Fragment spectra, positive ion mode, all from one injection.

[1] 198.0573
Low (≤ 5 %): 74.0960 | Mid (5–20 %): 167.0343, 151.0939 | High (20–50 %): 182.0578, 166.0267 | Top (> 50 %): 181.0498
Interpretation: Ion formula C9H12NO2S+; adduct and structure open. A better scan would help confirm this. Much of the strong signal is not assigned to this ion. Eluted at 731 s.

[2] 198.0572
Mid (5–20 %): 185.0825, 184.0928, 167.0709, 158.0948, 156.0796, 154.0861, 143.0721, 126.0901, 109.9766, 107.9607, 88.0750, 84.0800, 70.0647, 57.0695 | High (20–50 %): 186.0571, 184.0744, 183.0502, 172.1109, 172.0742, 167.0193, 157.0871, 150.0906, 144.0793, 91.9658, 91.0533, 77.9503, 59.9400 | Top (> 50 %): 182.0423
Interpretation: Ion formula C9H12NO2S+; adduct and structure open. A better scan would help confirm this. Much of the strong signal is not assigned to this ion. Eluted at 732 s.

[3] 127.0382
Low (≤ 5 %): 97.0069, 85.0277 [C4H5O2+ loss of C2H2O] | Mid (5–20 %): 113.0179, 109.0273 [C6H5O2+ loss of H2O], 99.0431 [C5H7O2+ loss of CO], 95.0482, 81.0691, 81.0327 [C5H5O+ loss of CH2O2], 79.0534, 71.0484 [C4H7O+ loss of C2O2], 62.9285, 57.0330 [C3H5O+ loss of C3H2O2], 55.0538 [C4H7+ loss of C2O3] | High (20–50 %): 55.0173 [C3H3O+ loss of C3H4O2], 53.0381 [C4H5+ loss of C2H2O3] | Top (> 50 %): 127.0379 [C6H7O3+ (precursor)], 98.9832
Interpretation: Ion formula C6H7O3+; adduct and structure open. Eluted at 734 s.

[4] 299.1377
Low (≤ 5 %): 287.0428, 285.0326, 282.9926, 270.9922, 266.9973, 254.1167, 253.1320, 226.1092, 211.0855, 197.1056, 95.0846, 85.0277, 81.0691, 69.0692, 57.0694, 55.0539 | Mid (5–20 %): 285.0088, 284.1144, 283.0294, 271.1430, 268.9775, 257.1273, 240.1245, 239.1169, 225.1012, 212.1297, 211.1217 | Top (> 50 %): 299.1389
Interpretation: Mass differences fit CO to 271.1430, C2H2O to 257.1273, CH2O2 to 253.1320, C2H4O2 to 239.1169. Low-mass fragments fit 95.0846 C7H11+, 85.0277 C4H5O2+, 81.0691 C6H9+, 69.0692 C5H9+, 57.0694 C4H9+, 55.0539 C4H7+. Eluted at 734 s.

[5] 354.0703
Low (≤ 5 %): 121.0516 | Mid (5–20 %): 321.0902 [C15H13F2N3O3+•], 320.0825 [C15H12F2N3O3+ loss of H2S], 306.0671 [C14H10F2N3O3+ loss of CH4S], 170.0803, 139.0620, 136.0499, 53.0384 [C4H5+] | High (20–50 %): 185.0511 [C8H7F2N2O+ loss of C7H7NO2S], 156.0647 | Top (> 50 %): 354.0699 [C15H14F2N3O3S+ (precursor)], 170.0262, 138.0542, 126.0542, 110.0594
Interpretation: Likely 4'-O-Demethyl pantoprazole sulfide, COc1c(CSc2nc3ccc(OC(F)F)cc3[nH]2)[nH]ccc1=O (C15H13F2N3O3S, [M+H]+). Class: Benzimidazoles. Eluted at 734 s.
Candidates for C15H13F2N3O3S [M+H]+, with the chance of each: 0.71 4'-O-Demethyl pantoprazole sulfide, COc1c(CSc2nc3ccc(OC(F)F)cc3[nH]2)[nH]ccc1=O; 0.29 other

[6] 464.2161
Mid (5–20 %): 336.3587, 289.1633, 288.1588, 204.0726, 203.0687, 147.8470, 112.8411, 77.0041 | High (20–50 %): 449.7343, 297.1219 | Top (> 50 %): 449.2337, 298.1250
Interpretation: Ion formula C26H30N3O5+; adduct and structure open. A better scan would help confirm this. Eluted at 736 s.

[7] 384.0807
Mid (5–20 %): 154.0807, 153.0770 [C8H11NO2+•], 108.0755, 107.0721 | High (20–50 %): 201.0395, 200.0365 | Top (> 50 %): 139.0573, 138.0540 [C7H8NO2+]
Interpretation: Likely Pantoprazole, COc1ccnc(CS(=O)c2nc3cc(OC(F)F)ccc3[nH]2)c1OC (C16H15F2N3O4S, [M+H]+). Eluted at 736 s.
Candidates for C16H15F2N3O4S [M+H]+, with the chance of each: 0.80 Pantoprazole, COc1ccnc(CS(=O)c2nc3cc(OC(F)F)ccc3[nH]2)c1OC; 0.06 COc1ccnc(CS(=O)c2nc3ccccc3n2OC(F)F)c1OC; 0.14 other

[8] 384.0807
Low (≤ 5 %): 207.1732, 154.0809, 123.1158, 67.0536 [C5H7+] | Mid (5–20 %): 208.0926 [C12H12F2N+ loss of C4H4N2O4S], 207.0903, 201.0397, 189.1624, 153.0774 [C8H11NO2+•], 140.0595, 139.0572, 109.1003 [C8H13+], 109.0639 [C7H9O+], 107.0721 [C7H9N+•], 97.0639 [C6H9O+], 95.0847 [C7H11+], 81.0694 [C6H9+], 69.0691 [C5H9+], 60.0803 [C3H10N+] | High (20–50 %): 202.0327 | Top (> 50 %): 138.0539 [C7H8NO2+], 85.0276 [C4H5O2+]
Interpretation: [M+H]+ of C16H15F2N3O4S; probably Pantoprazole, COc1ccnc(CS(=O)c2nc3cc(OC(F)F)ccc3[nH]2)c1OC or a near isomer. Eluted at 737 s.
Candidates for C16H15F2N3O4S [M+H]+, with the chance of each: 0.44 Pantoprazole, COc1ccnc(CS(=O)c2nc3cc(OC(F)F)ccc3[nH]2)c1OC; 0.03 COc1ccnc(CS(=O)c2nc3ccc(C(O)(F)F)cc3[nH]2)c1OC; 0.53 other

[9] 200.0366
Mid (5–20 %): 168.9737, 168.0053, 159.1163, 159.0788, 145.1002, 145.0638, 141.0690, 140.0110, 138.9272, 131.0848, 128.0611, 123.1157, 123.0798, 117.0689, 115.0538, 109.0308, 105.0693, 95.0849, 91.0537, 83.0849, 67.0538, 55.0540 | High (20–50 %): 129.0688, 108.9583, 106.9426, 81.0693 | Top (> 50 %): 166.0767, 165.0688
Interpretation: Ion formula C8H10NO3S+; adduct and structure open. A better scan would help confirm this. Much of the strong signal is not assigned to this ion. Eluted at 738 s.

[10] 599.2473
Mid (5–20 %): 582.2563, 581.2380, 498.2240 [C31H32NO5+ loss of C2H3N3O2], 301.1536, 300.1451, 297.1221 [C17H17N2O3+], 295.1068, 287.1376 [C16H19N2O3+], 286.1293, 283.1432, 282.1107 [C17H16NO3+], 281.1269 [C17H17N2O2+], 273.1219 [C15H17N2O3+], 251.1166 [C16H15N2O+], 241.1322 [C15H17N2O+], 239.1167 [C15H15N2O+], 227.1167 [C14H15N2O+], 225.1012 [C14H13N2O+], 213.1011 [C13H13N2O+], 174.0904 [C11H12NO+] | High (20–50 %): 599.2537, 327.1327, 325.1169 [C18H17N2O4+], 313.1537, 313.1164 [C17H17N2O4+], 267.1117 [C16H15N2O2+] | Top (> 50 %): 299.1377 [C17H19N2O3+], 285.1221 [C16H17N2O3+]
Interpretation: Ion C33H35N4O7+, likely [M+H]+ of C33H34N4O7; structure open. Class: Tetrapyrroles and derivatives. Eluted at 740 s.

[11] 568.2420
Mid (5–20 %): 533.2245, 525.2589, 509.2213, 505.2324, 496.2175, 449.2029 [C26H29N2O5+ loss of C7H5NO], 435.1855, 433.1705, 374.1573 [C20H24NO6+ loss of C13H10N2], 301.1490 [C14H23NO6+•], 297.1214 [C17H17N2O3+], 285.1224, 228.1210 [C11H18NO4+], 89.0585 | High (20–50 %): 551.2338, 491.2144 [C28H31N2O6+ loss of C5H3N], 437.2024 [C25H29N2O5+ loss of C8H5NO], 436.1960 [C25H28N2O5+•], 288.1411 [C13H22NO6+], 286.1284 [C16H18N2O3+•], 282.1111 [C17H16NO3+], 271.1060 [C15H15N2O3+], 227.1167 [C14H15N2O+], 184.0720 [C9H12O4+•] | Top (> 50 %): 300.1418 [C14H22NO6+], 299.1375 [C17H19N2O3+], 287.1365 [C16H19N2O3+], 283.1115
Interpretation: Ion C33H34N3O6+, likely [M+H]+ of C33H33N3O6; structure open. A better scan would help confirm this. Eluted at 740 s.

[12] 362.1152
Mid (5–20 %): 328.1969, 300.1599, 286.1875, 286.0273 [C15H10O4S+•], 268.1766, 216.0480, 170.1070, 169.1043, 166.0851 [C9H12NO2+ loss of C8H8N2O2S], 150.0741, 136.0746 [C8H10NO+], 121.0640 [C8H9O+], 119.0847 [C9H11+], 95.0846 [C7H11+], 93.0692 [C7H9+], 81.0693 [C6H9+], 69.0694 [C5H9+], 67.0537 [C5H7+] | High (20–50 %): 298.1533 [C17H20N3O2+ loss of O2S], 197.0171, 164.1141, 163.1105 [C11H15O+ loss of C6H5N3O3S], 151.0978 [C9H13NO+•], 150.0903 [C9H12NO+], 120.0798 [C8H10N+], 85.0277 [C4H5O2+] | Top (> 50 %): 168.1008 [C9H14NO2+ loss of C8H6N2O2S], 149.0699 [C8H9N2O+]
Interpretation: Tentatively Omeprazole sulfone, COc1ccc2nc(S(=O)(=O)Cc3ncc(C)c(OC)c3C)[nH]c2c1 (C17H19N3O4S, [M+H]+). Eluted at 742 s.
Candidates for C17H19N3O4S [M+H]+, with the chance of each: 0.54 Omeprazole sulfone, COc1ccc2nc(S(=O)(=O)Cc3ncc(C)c(OC)c3C)[nH]c2c1; 0.04 COc1ccc2[nH]c(S(=O)Cc3ncc(C)c(OC)c3C)nc2c1O; 0.42 other

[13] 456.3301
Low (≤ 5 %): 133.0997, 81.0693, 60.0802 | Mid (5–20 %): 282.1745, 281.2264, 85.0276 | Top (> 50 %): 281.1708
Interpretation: Ion formula C25H46NO6+; adduct and structure open. A better scan would help confirm this. Much of the strong signal is not assigned to this ion. Eluted at 744 s.

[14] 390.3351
Mid (5–20 %): 269.2247, 203.1781 [C15H23+ loss of C10H21NO2], 171.1156 [C13H15+], 167.1054 [C10H15O2+], 157.0999 [C12H13+], 147.1157 [C11H15+], 145.1000 [C11H13+], 129.0689 [C10H9+], 121.1000 [C9H13+], 109.1002 [C8H13+], 97.0638 [C6H9O+], 55.0537 [C4H7+] | High (20–50 %): 331.2617 [C22H35O2+ loss of C3H9N], 133.1001 [C10H13+], 131.0843 [C10H11+], 117.0687 [C9H9+], 107.0845 [C8H11+], 105.0689 [C8H9+], 95.0845 [C7H11+], 93.0689 [C7H9+], 81.0690 [C6H9+], 79.0534 [C6H7+], 69.0692 [C5H9+] | Top (> 50 %): 390.3351 [C25H44NO2+ (precursor)], 119.0844 [C9H11+], 99.0430 [C5H7O2+], 91.0533 [C7H7+], 67.0535 [C5H7+]
Interpretation: Likely the lipid FA 20:4 ester of choline (C25H44NO2, [M]+). Eluted at 746 s.

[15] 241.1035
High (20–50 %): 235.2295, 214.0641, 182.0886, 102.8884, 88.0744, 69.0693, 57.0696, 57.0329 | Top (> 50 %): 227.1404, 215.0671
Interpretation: Low-mass fragments fit 88.0744 C4H10NO+, 69.0693 C5H9+, 57.0696 C4H9+, 57.0329 C3H5O+. Eluted at 747 s.

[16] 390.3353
Mid (5–20 %): 328.2154, 167.0339, 145.0993 [C11H13+], 135.1163 [C10H15+], 133.1001 [C10H13+], 131.0852 [C10H11+], 119.0848 [C9H11+], 109.1006 [C8H13+], 105.0692 [C8H9+], 97.1008 [C7H13+], 91.0535 [C7H7+], 83.0847 [C6H11+], 71.0849 [C5H11+], 60.0802 [C3H10N+] | High (20–50 %): 150.0258, 121.1003 [C9H13+], 107.0844 [C8H11+], 99.0431 [C5H7O2+], 95.0848 [C7H11+], 93.0691 [C7H9+], 79.0535 [C6H7+], 69.0693 [C5H9+], 67.0536 [C5H7+], 57.0695 [C4H9+], 55.0538 [C4H7+] | Top (> 50 %): 333.2776, 149.0223, 81.0692 [C6H9+]
Interpretation: Tentative composition C25H44NO2+. A better scan would help confirm this. Eluted at 747 s.

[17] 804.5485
Low (≤ 5 %): 621.4828, 601.5070, 314.2761, 85.1005 [C6H13+] | Mid (5–20 %): 747.4799, 622.4863, 148.9855, 147.9845, 124.9991, 95.0848 [C7H11+], 91.0536 [C7H7+], 87.0992, 81.0693 [C6H9+], 71.0850 [C5H11+], 71.0724, 67.0537 [C5H7+], 57.0695 [C4H9+] | High (20–50 %): 623.4893 | Top (> 50 %): 184.0724, 146.9809 [C2H5NaO4P+], 86.0958 [C5H12N+]
Interpretation: Tentative composition C44H80NNaO8P+. Eluted at 748 s.

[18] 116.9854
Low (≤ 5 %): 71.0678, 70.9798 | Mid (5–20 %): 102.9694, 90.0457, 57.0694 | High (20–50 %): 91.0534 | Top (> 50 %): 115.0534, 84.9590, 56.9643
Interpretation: Probably not a sample metabolite as such: calcium adduct ion, CaC2H5O3+. Eluted at 752 s.

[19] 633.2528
Low (≤ 5 %): 297.1224, 285.1217 [C16H17N2O3+], 283.1046 [C16H15N2O3+], 271.1068, 190.0845 [C11H12NO2+] | Mid (5–20 %): 633.2523 [C33H37N4O9+ (precursor)], 429.1628 [C22H25N2O7+], 427.1479 [C22H23N2O7+], 327.1322 [C18H19N2O4+], 301.1175, 286.1298, 281.2434, 271.1425 [C16H19N2O2+], 255.1117 [C15H15N2O2+], 205.0960 [C11H13N2O2+] | Top (> 50 %): 299.1375 [C17H19N2O3+]
Interpretation: Tentative composition C33H37N4O9+. Eluted at 753 s.

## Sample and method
Sample origin: Homo sapiens
MS platform: Orbitrap Fusion Lumos
Material: plasma (NIST RM 8231 suite)
Extract: cold ethanol protein precipitation
Method: C18 HSS T3, positive mode
Group: suite 1 material A
Title: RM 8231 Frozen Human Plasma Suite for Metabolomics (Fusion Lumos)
